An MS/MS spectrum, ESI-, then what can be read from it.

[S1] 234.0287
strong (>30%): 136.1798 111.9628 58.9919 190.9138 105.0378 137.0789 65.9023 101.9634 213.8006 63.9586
Reads as inorganic or metal-containing ion. (p = 0.65). Eluted at 453 s. Energy setting: 30.

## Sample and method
Species: Mus musculus
Mass spectrometer: Thermo Scientific Orbitrap Fusion
Run details: time: 2 days; genotype: Slc25a13 knockout; material: liver; method: glycerol-3-phosphate analysis with 13C3-G3P standard; treatment: 5% glycerol in drinking water; chromatography: Reversed phase; Acquity Premier HSS T3 column with VanGuard FIT (150 x 2.1 mm, 1.8 µm)
Study: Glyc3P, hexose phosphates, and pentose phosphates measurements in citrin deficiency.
